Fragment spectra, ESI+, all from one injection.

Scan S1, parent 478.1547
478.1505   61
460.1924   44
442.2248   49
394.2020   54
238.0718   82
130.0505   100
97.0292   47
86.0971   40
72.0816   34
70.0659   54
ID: Fragments with one fitting formula: 130.0505 C5H8NO3+, 97.0292 C5H5O2+, 86.0971 C5H12N+, 72.0816 C4H10N+, 70.0659 C4H8N+. Possible markers: 86.0971 (leucine or isoleucine immonium), 70.0659 (proline immonium). No formula scored well. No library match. Eluted at 5.4 min.

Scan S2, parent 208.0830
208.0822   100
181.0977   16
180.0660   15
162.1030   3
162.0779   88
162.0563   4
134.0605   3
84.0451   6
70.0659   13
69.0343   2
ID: Mass differences fit CH2O2 to 162.0779. Candidate ion formulas, none certain: C8H10N5O2+ 0.89. If right, neutral C8H9N5O2, [M+H]+. Assuming C8H10N5O2+: assigned ions: 162.0779 C7H8N5+, 84.0451 C4H6NO+, 70.0659 C4H8N+. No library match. Eluted at 5.4 min.

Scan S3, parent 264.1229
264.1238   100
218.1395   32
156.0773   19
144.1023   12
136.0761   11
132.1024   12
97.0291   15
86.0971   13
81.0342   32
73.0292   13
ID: Likely formula C14H17NO4 ([M+H]+, ion C14H18NO4+). Eluted at 5.4 min.
Peak assignments: m/z 264.1238 C14H18NO4+ (precursor); m/z 144.1023 C7H14NO2+; m/z 136.0761 C8H10NO+; m/z 132.1024 C6H14NO2+; m/z 97.0291 C5H5O2+; m/z 86.0971 C5H12N+; m/z 81.0342 C5H5O+; m/z 73.0292 C3H5O2+

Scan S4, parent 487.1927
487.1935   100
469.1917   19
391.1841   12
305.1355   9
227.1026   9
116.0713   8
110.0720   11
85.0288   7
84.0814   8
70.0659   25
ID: Fragments with one fitting formula: 116.0713 C5H10NO2+, 110.0720 C5H8N3+, 85.0288 C4H5O2+, 84.0814 C5H10N+, 70.0659 C4H8N+. Possible markers: 110.0720 (histidine immonium), 84.0814 (lysine or pipecolate immonium), 70.0659 (proline immonium). No formula scored well. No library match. Eluted at 5.4 min.

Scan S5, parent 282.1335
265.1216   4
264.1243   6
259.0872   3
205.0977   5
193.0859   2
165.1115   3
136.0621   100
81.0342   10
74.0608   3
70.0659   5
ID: Ion formula probably C14H20NO5+. This ion alone may not settle the call. Much of the strong signal is not assigned to this ion. Eluted at 5.3 min.

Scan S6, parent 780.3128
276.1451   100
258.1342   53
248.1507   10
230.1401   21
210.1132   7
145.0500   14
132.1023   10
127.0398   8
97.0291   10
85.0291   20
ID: Likely formula C30H53NO22 ([M+H]+, ion C30H54NO22+). Eluted at 5.4 min.
Peak assignments: m/z 276.1451 C12H22NO6+; m/z 258.1342 C12H20NO5+; m/z 248.1507 C11H22NO5+; m/z 230.1401 C11H20NO4+; m/z 210.1132 C11H16NO3+; m/z 145.0500 C6H9O4+; m/z 132.1023 C6H14NO2+; m/z 127.0398 C6H7O3+; m/z 97.0291 C5H5O2+; m/z 85.0291 C4H5O2+

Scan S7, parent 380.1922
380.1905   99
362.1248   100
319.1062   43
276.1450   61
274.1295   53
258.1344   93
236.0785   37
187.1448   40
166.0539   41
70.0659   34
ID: Fragments with one fitting formula: 70.0659 C4H8N+. Possible markers: 70.0659 (proline immonium). No formula scored well. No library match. Eluted at 5.3 min.

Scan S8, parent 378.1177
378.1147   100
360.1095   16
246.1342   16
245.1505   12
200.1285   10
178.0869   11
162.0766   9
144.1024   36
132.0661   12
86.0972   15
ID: Mass differences fit H2O to 360.1095. Fragments with one fitting formula: 144.1024 C7H14NO2+, 132.0661 C5H10NO3+, 86.0972 C5H12N+. No formula scored well. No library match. Eluted at 5.4 min.

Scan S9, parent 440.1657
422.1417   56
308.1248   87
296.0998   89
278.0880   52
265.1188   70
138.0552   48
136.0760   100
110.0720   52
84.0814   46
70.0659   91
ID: Mass differences fit C5H8O4 to 308.1248. Candidate ion formulas, none certain: C19H26N3O9+ 0.67. If right, neutral C19H25N3O9, [M+H]+. Assuming C19H26N3O9+: main product ions: 308.1248 C14H18N3O5+, 296.0998 C10H18NO9+, 278.0880 C10H16NO8+, 265.1188 C13H17N2O4+, 138.0552 C7H8NO2+, 136.0760 C8H10NO+, 110.0720 C5H8N3+, 84.0814 C5H10N+, 70.0659 C4H8N+. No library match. Eluted at 5.4 min.

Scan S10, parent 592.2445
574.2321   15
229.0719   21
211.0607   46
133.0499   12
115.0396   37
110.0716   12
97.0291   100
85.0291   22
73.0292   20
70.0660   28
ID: Fragments with one fitting formula: 115.0396 C5H7O3+, 110.0716 C5H8N3+, 97.0291 C5H5O2+, 85.0291 C4H5O2+, 73.0292 C3H5O2+, 70.0660 C4H8N+. Possible markers: 70.0660 (proline immonium). Candidate ion formulas, none certain: C23H38N5O13+ 0.14; C35H34N3O6+ 0.08. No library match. Eluted at 5.4 min.

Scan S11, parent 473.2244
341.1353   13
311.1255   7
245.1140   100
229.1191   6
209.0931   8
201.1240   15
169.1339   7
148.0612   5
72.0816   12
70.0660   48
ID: Ion formula probably C20H33N4O9+. The call may need more than this one scan. Eluted at 5.4 min.
Peak assignments: m/z 341.1353 C15H21N2O7+; m/z 311.1255 C14H19N2O6+; m/z 245.1140 C10H17N2O5+; m/z 229.1191 C10H17N2O4+; m/z 209.0931 C10H13N2O3+; m/z 201.1240 C9H17N2O3+; m/z 169.1339 C9H17N2O+; m/z 148.0612 C5H10NO4+; m/z 72.0816 C4H10N+; m/z 70.0660 C4H8N+

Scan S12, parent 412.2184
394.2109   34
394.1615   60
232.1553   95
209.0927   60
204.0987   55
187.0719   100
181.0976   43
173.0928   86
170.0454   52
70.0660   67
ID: Ion formula probably C17H34NO10+. A better scan would help confirm this. Eluted at 5.4 min.

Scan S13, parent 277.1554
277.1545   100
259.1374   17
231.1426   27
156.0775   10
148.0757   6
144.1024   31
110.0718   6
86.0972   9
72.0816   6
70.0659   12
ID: Fragments with one fitting formula: 144.1024 C7H14NO2+, 110.0718 C5H8N3+, 86.0972 C5H12N+, 72.0816 C4H10N+, 70.0659 C4H8N+. Possible markers: 110.0718 (histidine immonium), 86.0972 (leucine or isoleucine immonium), 70.0659 (proline immonium). No formula scored well. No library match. Eluted at 5.3 min.

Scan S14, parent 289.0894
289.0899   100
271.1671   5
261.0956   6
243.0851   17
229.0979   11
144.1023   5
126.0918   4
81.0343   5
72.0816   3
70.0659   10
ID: Mass differences fit CO to 261.0956, CH2O2 to 243.0851. Fragments with one fitting formula: 126.0918 C7H12NO+, 81.0343 C5H5O+, 72.0816 C4H10N+, 70.0659 C4H8N+. Possible markers: 70.0659 (proline immonium). No formula scored well. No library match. Eluted at 5.4 min.

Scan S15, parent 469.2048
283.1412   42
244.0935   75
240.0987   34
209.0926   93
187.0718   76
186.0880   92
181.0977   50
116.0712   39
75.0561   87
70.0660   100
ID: Fragments with one fitting formula: 116.0712 C5H10NO2+, 75.0561 C2H7N2O+, 70.0660 C4H8N+. Possible markers: 70.0660 (proline immonium). No formula scored well. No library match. Eluted at 5.4 min.

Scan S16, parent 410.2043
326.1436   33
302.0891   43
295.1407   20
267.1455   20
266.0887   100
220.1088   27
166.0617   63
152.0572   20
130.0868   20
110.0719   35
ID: Fragments with one fitting formula: 130.0868 C6H12NO2+, 110.0719 C5H8N3+. Possible markers: 110.0719 (histidine immonium). No formula scored well. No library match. Eluted at 5.4 min.

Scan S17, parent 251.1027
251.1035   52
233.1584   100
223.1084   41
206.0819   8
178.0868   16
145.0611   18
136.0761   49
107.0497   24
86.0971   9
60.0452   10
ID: Ion formula probably C12H15N2O4+. Class: Carboxylic acids and derivatives. Eluted at 5.4 min.
Peak assignments: m/z 251.1035 C12H15N2O4+ (precursor); m/z 223.1084 C11H15N2O3+ loss of CO; m/z 206.0819 C11H12NO3+ loss of CH3NO; m/z 178.0868 C10H12NO2+ loss of C2H3NO2; m/z 145.0611 C5H9N2O3+; m/z 136.0761 C8H10NO+; m/z 107.0497 C7H7O+; m/z 60.0452 C2H6NO+

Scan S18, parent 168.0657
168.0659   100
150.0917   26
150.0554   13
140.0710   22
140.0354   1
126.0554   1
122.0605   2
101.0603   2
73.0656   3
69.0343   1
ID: Composition C8H10NO3+; not identified further. Eluted at 5.4 min.
Peak assignments: m/z 168.0659 C8H10NO3+ (precursor); m/z 150.0554 C8H8NO2+ loss of H2O; m/z 140.0710 C7H10NO2+ loss of CO; m/z 140.0354 C6H6NO3+ loss of C2H4; m/z 126.0554 C6H8NO2+ loss of C2H2O; m/z 122.0605 C7H8NO+ loss of CH2O2; m/z 101.0603 C5H9O2+ loss of C3HNO; m/z 69.0343 C4H5O+ loss of C4H5NO2

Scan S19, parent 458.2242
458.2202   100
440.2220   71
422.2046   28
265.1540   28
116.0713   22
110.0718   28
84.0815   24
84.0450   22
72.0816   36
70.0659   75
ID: Mass differences fit 2 H2O to 422.2046. Fragments with one fitting formula: 116.0713 C5H10NO2+, 110.0718 C5H8N3+, 84.0815 C5H10N+, 84.0450 C4H6NO+, 72.0816 C4H10N+, 70.0659 C4H8N+. Possible markers: 110.0718 (histidine immonium), 84.0815 (lysine or pipecolate immonium), 84.0450 (glutamate or glutamine fragment). No formula scored well. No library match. Eluted at 5.4 min.

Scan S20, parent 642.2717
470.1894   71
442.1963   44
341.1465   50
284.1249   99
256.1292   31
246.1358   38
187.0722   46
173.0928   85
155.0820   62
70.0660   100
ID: Fragments with one fitting formula: 173.0928 C7H13N2O3+, 155.0820 C7H11N2O2+, 70.0660 C4H8N+. Possible markers: 70.0660 (proline immonium). No formula scored well. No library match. Eluted at 5.3 min.

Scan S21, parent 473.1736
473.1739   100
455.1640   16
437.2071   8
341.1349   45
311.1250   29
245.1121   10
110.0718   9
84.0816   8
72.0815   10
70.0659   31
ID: Fragments with one fitting formula: 110.0718 C5H8N3+, 84.0816 C5H10N+, 72.0815 C4H10N+, 70.0659 C4H8N+. Possible markers: 110.0718 (histidine immonium), 84.0816 (lysine or pipecolate immonium), 70.0659 (proline immonium). No formula scored well. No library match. Eluted at 5.3 min.

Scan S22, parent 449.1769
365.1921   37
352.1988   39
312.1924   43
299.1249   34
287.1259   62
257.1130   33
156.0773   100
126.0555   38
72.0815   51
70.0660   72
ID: Mass differences fit C6H10O5 to 287.1259. Fragments with one fitting formula: 156.0773 C6H10N3O2+, 126.0555 C6H8NO2+, 72.0815 C4H10N+, 70.0660 C4H8N+. Possible markers: 70.0660 (proline immonium). No formula scored well. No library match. Eluted at 5.4 min.

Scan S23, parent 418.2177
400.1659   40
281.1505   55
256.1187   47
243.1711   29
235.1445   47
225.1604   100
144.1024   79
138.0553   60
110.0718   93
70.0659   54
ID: Ion formula probably C18H32N3O8+. Eluted at 5.4 min.
Peak assignments: m/z 281.1505 C14H21N2O4+; m/z 256.1187 C12H18NO5+; m/z 243.1711 C12H23N2O3+; m/z 235.1445 C13H19N2O2+; m/z 225.1604 C12H21N2O2+; m/z 144.1024 C7H14NO2+; m/z 138.0553 C7H8NO2+; m/z 110.0718 C5H8N3+; m/z 70.0659 C4H8N+

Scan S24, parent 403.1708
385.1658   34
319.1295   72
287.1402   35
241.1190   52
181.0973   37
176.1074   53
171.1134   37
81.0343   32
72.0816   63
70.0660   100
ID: Mass differences fit C6H10O5 to 241.1190. Candidate ion formulas, none certain: C17H27N2O9+ 0.59. Assuming C17H27N2O9+: main product ions: 319.1295 C16H19N2O5+, 287.1402 C16H19N2O3+, 241.1190 C11H17N2O4+, 181.0973 C9H13N2O2+, 176.1074 C11H14NO+, 171.1134 C8H15N2O2+, 81.0343 C5H5O+, 72.0816 C4H10N+, 70.0660 C4H8N+. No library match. Eluted at 5.3 min.

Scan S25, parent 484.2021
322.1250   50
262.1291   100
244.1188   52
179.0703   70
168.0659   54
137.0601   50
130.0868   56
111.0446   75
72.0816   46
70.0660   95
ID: Ion formula probably C19H34NO13+. Eluted at 5.4 min.
Peak assignments: m/z 262.1291 C11H20NO6+; m/z 244.1188 C11H18NO5+; m/z 179.0703 C10H11O3+; m/z 168.0659 C8H10NO3+; m/z 137.0601 C8H9O2+; m/z 130.0868 C6H12NO2+; m/z 111.0446 C6H7O2+; m/z 72.0816 C4H10N+; m/z 70.0660 C4H8N+

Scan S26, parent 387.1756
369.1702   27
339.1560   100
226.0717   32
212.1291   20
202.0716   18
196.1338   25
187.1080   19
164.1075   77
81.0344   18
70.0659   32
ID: Fragments with one fitting formula: 164.1075 C10H14NO+, 81.0344 C5H5O+, 70.0659 C4H8N+. Possible markers: 70.0659 (proline immonium). Candidate ion formulas, none certain: C17H27N2O8+ 0.49. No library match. Eluted at 5.3 min.

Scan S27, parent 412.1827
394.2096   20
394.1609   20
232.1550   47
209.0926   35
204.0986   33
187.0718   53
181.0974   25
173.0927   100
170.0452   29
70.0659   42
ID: Fragments with one fitting formula: 173.0927 C7H13N2O3+, 70.0659 C4H8N+. Possible markers: 70.0659 (proline immonium). Candidate ion formulas, none certain: C17H26N5O7+ 0.12. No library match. Eluted at 5.4 min.

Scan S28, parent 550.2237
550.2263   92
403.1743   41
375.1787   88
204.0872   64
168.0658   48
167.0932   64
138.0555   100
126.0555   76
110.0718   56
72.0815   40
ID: Ion formula probably C22H36N3O13+. A better scan would help confirm this. Eluted at 5.3 min.
Peak assignments: m/z 550.2263 C22H36N3O13+ (precursor); m/z 403.1743 C17H27N2O9+; m/z 375.1787 C16H27N2O8+; m/z 204.0872 C8H14NO5+; m/z 168.0658 C8H10NO3+; m/z 138.0555 C7H8NO2+; m/z 126.0555 C6H8NO2+; m/z 110.0718 C5H8N3+; m/z 72.0815 C4H10N+
Structure candidates, most likely first: 0.25 (NAG)(NAM)-A, CC(=O)NC1C(OC2C(CO)OC(O)C(NC(C)=O)C2OC(C)C(=O)NC(C)C(=O)O)OC(CO)C(O)C1O as [M+H-H2O]+; 0.06 (NAG)(anNAM)-A, CC(=O)NC1C(OC2C3COC(O3)C(NC(C)=O)C2OC(C)C(=O)NC(C)C(=O)O)OC(CO)C(O)C1O as [M+H]+; 0.69 not listed

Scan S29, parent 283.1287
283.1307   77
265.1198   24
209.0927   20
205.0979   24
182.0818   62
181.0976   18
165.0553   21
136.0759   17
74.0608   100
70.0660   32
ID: [M+H]+ of C13H18N2O5; a weak lead is Thr-Tyr, CC(O)C(N)C(=O)NC(Cc1ccc(O)cc1)C(=O)O or something close to it. Eluted at 5.4 min.
Peak assignments: m/z 283.1307 C13H19N2O5+ (precursor); m/z 265.1198 C13H17N2O4+ loss of H2O; m/z 209.0927 C10H13N2O3+ loss of C3H6O2; m/z 205.0979 C11H13N2O2+ loss of C2H6O3; m/z 182.0818 C9H12NO3+; m/z 181.0976 C9H13N2O2+; m/z 165.0553 C9H9O3+; m/z 136.0759 C8H10NO+; m/z 74.0608 C3H8NO+; m/z 70.0660 C4H8N+
Structure candidates for C13H18N2O5 [M+H]+, most likely first: 0.37 Thr-Tyr, CC(O)C(N)C(=O)NC(Cc1ccc(O)cc1)C(=O)O; 0.63 not listed

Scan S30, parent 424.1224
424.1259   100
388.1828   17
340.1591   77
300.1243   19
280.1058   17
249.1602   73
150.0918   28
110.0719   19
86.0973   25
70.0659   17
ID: Fragments with one fitting formula: 150.0918 C9H12NO+, 110.0719 C5H8N3+, 86.0973 C5H12N+, 70.0659 C4H8N+. Possible markers: 110.0719 (histidine immonium), 86.0973 (leucine or isoleucine immonium), 70.0659 (proline immonium). Candidate ion formulas, none certain: C20H21ClF2N3O3+ 0.17. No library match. Eluted at 5.4 min.

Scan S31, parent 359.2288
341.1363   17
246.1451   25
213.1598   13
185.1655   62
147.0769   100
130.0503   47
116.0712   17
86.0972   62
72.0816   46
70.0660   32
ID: [M+H]+ of C16H30N4O5; a weak lead is Leu-Val-Gln, CC(C)CC(N)C(=O)NC(C(=O)NC(CCC(N)=O)C(=O)O)C(C)C or something close to it. Eluted at 5.4 min.
Peak assignments: m/z 246.1451 C10H20N3O4+; m/z 213.1598 C11H21N2O2+; m/z 185.1655 C10H21N2O+; m/z 147.0769 C5H11N2O3+; m/z 130.0503 C5H8NO3+; m/z 116.0712 C5H10NO2+; m/z 86.0972 C5H12N+; m/z 72.0816 C4H10N+; m/z 70.0660 C4H8N+

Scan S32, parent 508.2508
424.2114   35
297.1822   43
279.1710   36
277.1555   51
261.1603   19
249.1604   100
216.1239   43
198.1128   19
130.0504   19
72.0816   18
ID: Fragments with one fitting formula: 130.0504 C5H8NO3+, 72.0816 C4H10N+. No formula scored well. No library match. Eluted at 5.4 min.

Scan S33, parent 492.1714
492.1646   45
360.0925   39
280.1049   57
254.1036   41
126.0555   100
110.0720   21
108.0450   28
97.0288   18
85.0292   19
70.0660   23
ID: Fragments with one fitting formula: 126.0555 C6H8NO2+, 110.0720 C5H8N3+, 108.0450 C6H6NO+, 97.0288 C5H5O2+, 85.0292 C4H5O2+, 70.0660 C4H8N+. Possible markers: 110.0720 (histidine immonium), 70.0660 (proline immonium). Candidate ion formulas, none certain: C21H26N5O9+ 0.15. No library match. Eluted at 5.4 min.

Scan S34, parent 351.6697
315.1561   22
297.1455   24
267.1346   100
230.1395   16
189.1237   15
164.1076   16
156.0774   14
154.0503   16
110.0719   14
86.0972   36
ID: Fragments with one fitting formula: 110.0719 C5H8N3+, 86.0972 C5H12N+. Possible markers: 86.0972 (leucine or isoleucine immonium). No formula scored well. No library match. Eluted at 5.3 min.

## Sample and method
Source given for the study: cereal vinegar sediment (food)
Instrument: Q Exactive HF-X
Study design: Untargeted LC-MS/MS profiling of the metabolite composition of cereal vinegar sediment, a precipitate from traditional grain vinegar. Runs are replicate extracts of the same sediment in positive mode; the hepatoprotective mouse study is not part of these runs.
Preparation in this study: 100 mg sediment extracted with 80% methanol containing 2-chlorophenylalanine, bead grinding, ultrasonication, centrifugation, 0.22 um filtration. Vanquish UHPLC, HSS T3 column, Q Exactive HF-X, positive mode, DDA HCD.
Method: positive mode, HSS T3, Q Exactive HF-X
Extract: 80% methanol
Material: cereal vinegar sediment
Project: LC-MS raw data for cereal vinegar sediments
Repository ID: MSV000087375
